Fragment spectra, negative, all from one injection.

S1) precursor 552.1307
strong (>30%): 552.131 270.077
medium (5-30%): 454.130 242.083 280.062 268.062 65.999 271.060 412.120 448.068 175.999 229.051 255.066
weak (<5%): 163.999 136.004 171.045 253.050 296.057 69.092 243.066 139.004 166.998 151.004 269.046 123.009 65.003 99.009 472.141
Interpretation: Formula candidates: C31H22NO9- (88% of fragment height). Top candidate: [M-H]- of C31H23NO9. Assuming C31H22NO9-: fragments: 454.130 C27H20NO6-, 448.068 C23H14NO9-, 412.120 C25H18NO5-, 296.057 C16H10NO5-, 280.062 C16H10NO4-, 270.077 C15H12NO4-, 269.046 C15H9O5-, 268.062 C15H10NO4-, 255.066 C15H11O4-, 253.050 C15H9O4-, 243.066 C14H11O4-, 242.083 C14H12NO3-, 229.051 C13H9O4-, 171.045 C11H7O2-, 99.009 C4H3O3-, 65.999 C3NO-, 65.003 C4HO-. Collision energy 27.5.

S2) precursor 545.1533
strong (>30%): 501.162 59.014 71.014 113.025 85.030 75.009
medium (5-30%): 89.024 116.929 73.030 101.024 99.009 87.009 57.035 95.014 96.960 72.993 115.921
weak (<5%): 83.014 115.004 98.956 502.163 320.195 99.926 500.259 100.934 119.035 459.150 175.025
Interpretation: Formula candidates: C24H25N4O11- (87% of fragment height). By mass alone: 113.025 C5H5O3-, 101.024 C4H5O3-, 99.009 C4H3O3-, 95.014 C5H3O2-, 89.024 C3H5O3-, 87.009 C3H3O3-, 85.030 C4H5O2-, 75.009 C2H3O3-, 73.030 C3H5O2-, 72.993 C2HO3-, 71.014 C3H3O2-, 59.014 C2H3O2-, 57.035 C3H5O-. Commonly read as 113.025 (hexuronic acid or hexose fragment), 89.024 (lactate), though other structures fit. Collision energy 27.5.

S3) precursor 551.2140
strong (>30%): 359.150 [C20H23O6-]
medium (5-30%): 208.074 [C11H12O4-•] 175.040 [C10H7O3-] 190.063 [C11H10O3-•] 205.087 [C12H13O3-] 191.072 [C11H11O3-] 193.051 [C10H9O4-] 189.056 [C11H9O3-] 533.246 163.040 [C9H7O3-] 222.090
weak (<5%): 360.154 235.061 [C12H11O5-] 162.032 180.043 176.049 160.016 188.048 344.126 358.149 147.045 207.066 134.037 144.078 145.029 121.030 174.032 59.014
Interpretation: Tentatively COc1cc(CC2COC(c3cc(OC)c(OC4OC(CO)C(O)C(O)C4O)c(OC)c3)C2CO)ccc1O or a related isomer (C27H36O12, [M-H]-). Confidence 0.50. Collision energy 27.5.

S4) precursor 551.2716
strong (>30%): 507.282 [C24H43O11- (loss of CO2)] 59.014 [C2H3O2-] 347.186
medium (5-30%): 71.014 [C3H3O2-] 447.263 101.025 [C4H5O3-] 465.273 85.030 [C4H5O2-] 113.024 [C5H5O3-] 73.030 [C3H5O2-] 329.068 61.988 508.285 83.014 [C4H3O2-]
weak (<5%): 329.233 348.189 491.285 285.208 87.009 509.298 167.035 488.152 169.946 549.616
Interpretation: Ion C25H43O13-, likely [M-H]- of C25H44O13; structure open. Confidence 0.86. Collision energy 27.5.

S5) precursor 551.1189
strong (>30%): 87.009 [C3H3O3-] 271.061 [C15H11O5-]
medium (5-30%): 445.104 243.066 [C14H11O4-] 427.093 401.115 235.063
weak (<5%): 112.988 [C4HO4-] 187.052 341.064 297.080 269.046 383.104 124.017 130.999 253.051 211.052 65.003 171.045 139.004 297.051 279.047 152.011 136.988 225.056 159.056 183.056 166.999
Interpretation: Ion C28H23O12-, likely [M-H]- of C28H24O12; structure open. Confidence 0.88. Collision energy 27.5.

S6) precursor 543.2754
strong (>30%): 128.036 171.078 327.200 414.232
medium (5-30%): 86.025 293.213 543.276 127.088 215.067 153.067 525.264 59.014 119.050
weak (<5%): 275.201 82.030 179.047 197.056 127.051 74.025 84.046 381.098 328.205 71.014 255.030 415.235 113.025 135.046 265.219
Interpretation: Formula candidates: C26H43N2O8S- (98% of fragment height). Losses from the precursor: C5H7NO3 to 414.232. By mass alone: 171.078 C7H11N2O3-, 153.067 C7H9N2O2-, 128.036 C5H6NO3-, 127.088 C6H11N2O-, 86.025 C3H4NO2-, 59.014 C2H3O2-. Collision energy 27.5.

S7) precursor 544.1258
strong (>30%): 270.078 [C15H12NO4-] 242.082 [C14H12NO3-] 296.057 [C16H10NO5-] 145.066 [C10H9O-] 378.063 [C20H12NO7-] 201.056 [C12H9O3-] 97.030 [C5H5O2-] 482.122 247.062 [C13H11O5-] 268.061 [C15H10NO4-] 69.035 [C4H5O-] 454.128 273.041 [C14H9O6-]
medium (5-30%): 394.093 [C21H16NO7-] 280.062 [C16H10NO4-] 273.999 131.050 [C9H7O-] 173.061 [C11H9O2-] 65.998 [C3NO-] 229.050 [C13H9O4-] 175.076 [C11H11O2-] 544.125 [C29H22NO10- precursor] 136.004 352.081 334.073 [C19H12NO5-] 175.999 472.140 [C27H22NO7- (loss of C2O3)] 308.093 [C18H14NO4-]
Interpretation: Ion formula probably C29H22NO10-. Confidence 0.61. Collision energy 27.5.

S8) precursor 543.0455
strong (>30%): 96.960 [HO4S-]
weak (<5%): 79.957
Interpretation: Ion formula probably C21H19O15S-. Confidence 0.58. Collision energy 27.5.

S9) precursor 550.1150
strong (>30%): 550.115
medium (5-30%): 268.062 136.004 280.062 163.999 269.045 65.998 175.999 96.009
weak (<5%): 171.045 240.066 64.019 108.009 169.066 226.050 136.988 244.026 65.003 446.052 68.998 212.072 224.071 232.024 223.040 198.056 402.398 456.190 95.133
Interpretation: Formula candidates: C31H20NO9- (96% of fragment height). Top candidate: [M-H]- of C31H21NO9. Assuming C31H20NO9-: main product ions: 446.052 C23H12NO9-, 280.062 C16H10NO4-, 269.045 C15H9O5-, 268.062 C15H10NO4-, 240.066 C14H10NO3-, 226.050 C13H8NO3-, 224.071 C14H10NO2-, 212.072 C13H10NO2-, 198.056 C12H8NO2-, 171.045 C11H7O2-, 169.066 C12H9O-, 96.009 C4H2NO2-, 68.998 C3HO2-, 65.998 C3NO-, 65.003 C4HO-, 64.019 C4H2N-. Collision energy 27.5.

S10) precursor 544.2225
strong (>30%): 89.007 [C3H5OS-] 544.223 [C25H38NO10S- precursor] 115.023 [C5H7OS-]
medium (5-30%): 233.100 [C14H17OS-] 176.039 [C6H10NO3S-] 135.082 [C9H11O-] 484.201 [C23H34NO8S- (loss of C2H4O2)] 59.014 [C2H3O2-] 120.013 [C3H6NO2S-] 397.169 [C20H29O6S-] 466.190 [C23H32NO7S- (loss of C2H6O3)] 86.025 [C3H4NO2-] 199.113 [C14H15O-] 73.983 127.040 [C6H7O3-] 307.155 [C17H23O5-] 361.148 [C20H25O4S-] 379.159 [C20H27O5S-] 81.034 [C5H5O-]
weak (<5%): 99.045 [C5H7O2-] 119.050 [C8H7O-] 149.097 [C10H13O-] 158.028 231.085 123.045 202.054 343.137 205.106
Interpretation: Ion formula probably C25H38NO10S-. Confidence 0.60. Collision energy 27.5.

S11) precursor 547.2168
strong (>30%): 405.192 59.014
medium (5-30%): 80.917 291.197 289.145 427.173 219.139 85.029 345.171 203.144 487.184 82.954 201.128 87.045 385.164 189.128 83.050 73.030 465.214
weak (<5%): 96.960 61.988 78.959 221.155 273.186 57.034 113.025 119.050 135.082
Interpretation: By mass alone: 87.045 C4H7O2-, 85.029 C4H5O2-, 83.050 C5H7O-, 73.030 C3H5O2-, 59.014 C2H3O2-. Collision energy 27.5.

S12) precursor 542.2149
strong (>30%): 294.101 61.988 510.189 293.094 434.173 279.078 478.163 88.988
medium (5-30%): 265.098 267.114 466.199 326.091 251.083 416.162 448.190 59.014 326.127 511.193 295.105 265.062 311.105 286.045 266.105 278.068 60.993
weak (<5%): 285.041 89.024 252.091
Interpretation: Formula candidates: C27H32N3O9- (97% of fragment height). Losses from the precursor: CH4O to 510.189. By mass alone: 59.014 C2H3O2-. Collision energy 27.5.

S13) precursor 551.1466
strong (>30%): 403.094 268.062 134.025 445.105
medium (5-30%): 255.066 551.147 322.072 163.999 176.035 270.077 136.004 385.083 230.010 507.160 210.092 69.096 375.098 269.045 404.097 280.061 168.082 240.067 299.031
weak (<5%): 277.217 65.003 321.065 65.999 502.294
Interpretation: Formula candidates: C31H23N2O8- (90% of fragment height). Collision energy 27.5.

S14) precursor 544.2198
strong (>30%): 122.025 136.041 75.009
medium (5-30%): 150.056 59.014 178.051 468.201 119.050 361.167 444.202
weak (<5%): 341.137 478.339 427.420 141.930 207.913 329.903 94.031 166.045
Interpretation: Formula candidates: C28H34NO10- (75% of fragment height). Top candidate: [M-H]- of C28H35NO10. Assuming C28H34NO10-: fragment formulas: 361.167 C20H25O6-, 178.051 C9H8NO3-, 150.056 C8H8NO2-, 136.041 C7H6NO2-, 122.025 C6H4NO2-, 119.050 C8H7O-, 75.009 C2H3O3-, 59.014 C2H3O2-. Collision energy 27.5.

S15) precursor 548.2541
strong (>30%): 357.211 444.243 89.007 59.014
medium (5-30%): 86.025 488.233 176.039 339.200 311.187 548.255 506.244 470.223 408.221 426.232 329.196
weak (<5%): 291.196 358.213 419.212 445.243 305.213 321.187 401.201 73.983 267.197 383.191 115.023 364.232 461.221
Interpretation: Formula candidates: C25H42NO10S- (97% of fragment height). Top candidate: [M-H]- of C25H43NO10S. Assuming C25H42NO10S-: fragments: 506.244 C23H40NO9S-, 488.233 C23H38NO8S-, 470.223 C23H36NO7S-, 444.243 C22H38NO6S-, 426.232 C22H36NO5S-, 419.212 C20H35O7S-, 408.221 C22H34NO4S-, 401.201 C20H33O6S-, 357.211 C19H33O4S-, 339.200 C19H31O3S-, 329.196 C17H29O6-, 321.187 C22H25O2-, 311.187 C17H27O5-, 305.213 C19H29O3-, 291.196 C18H27O3-, 176.039 C6H10NO3S-, 89.007 C3H5OS-, 86.025 C3H4NO2-, 59.014 C2H3O2-. Losses from the precursor: C2H2O to 506.244, C2H4O2 to 488.233. Collision energy 27.5.

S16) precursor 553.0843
strong (>30%): 463.090 [C21H19O12- (loss of C2H2O4)] 88.988 [C2HO4-] 300.028 [C15H8O7-•] 301.035 [C15H9O7-] 59.014 [C2H3O2-]
medium (5-30%): 360.155 60.993 [CHO3-] 71.014 [C3H3O2-] 89.024 [C3H5O3-] 113.025 [C5H5O3-] 517.193 101.024 [C4H5O3-] 475.181 361.158 85.030 [C4H5O2-] 269.947 190.064 152.140 167.034 470.730 501.611 343.404 53.040 [C4H5-]
Interpretation: Ion formula probably C23H21O16-. Confidence 0.73. Collision energy 27.5.

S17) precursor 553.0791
strong (>30%): 269.046 [C15H9O5-]
medium (5-30%): 185.061 143.050 [C10H7O-] 389.030 255.030 65.003 [C4HO-] 229.051 145.030 [C9H5O2-] 139.004
weak (<5%): 239.035 169.066 136.988 241.051 [C14H9O4-] 321.040 267.030 270.049 447.093 223.040 197.061 421.072 251.035 305.046 407.041 171.045 195.045 277.051 101.024 211.040
Interpretation: Ion formula probably C30H17O11-. Confidence 0.58. Collision energy 27.5.

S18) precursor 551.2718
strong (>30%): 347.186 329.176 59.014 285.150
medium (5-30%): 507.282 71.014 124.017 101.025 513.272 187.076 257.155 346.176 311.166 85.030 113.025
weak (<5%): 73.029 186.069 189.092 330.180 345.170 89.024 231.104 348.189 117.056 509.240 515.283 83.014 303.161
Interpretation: Formula candidates: C26H39N4O9- (96% of fragment height). Losses from the precursor: CO2 to 507.282. By mass alone: 113.025 C5H5O3-, 101.025 C4H5O3-, 85.030 C4H5O2-, 71.014 C3H3O2-, 59.014 C2H3O2-. Collision energy 27.5.

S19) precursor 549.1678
strong (>30%): 207.051 [C7H11O7-]
medium (5-30%): 75.009 [C2H3O3-] 85.030 [C4H5O2-] 113.025 [C5H5O3-]
weak (<5%): 57.035 [C3H5O-] 189.041 59.014 71.014 95.014 145.051 129.019 147.030 208.055 55.019 157.014 83.014 99.009 117.020
Interpretation: Ion formula probably C19H33O18-. Confidence 0.58. Collision energy 27.5.

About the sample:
Organism listed for the study: Scutellaria barbata
Mass spectrometer: Q Exactive
Title: Reference metabolome of Scutellaria barbata, several tissues, redundant spectra removed
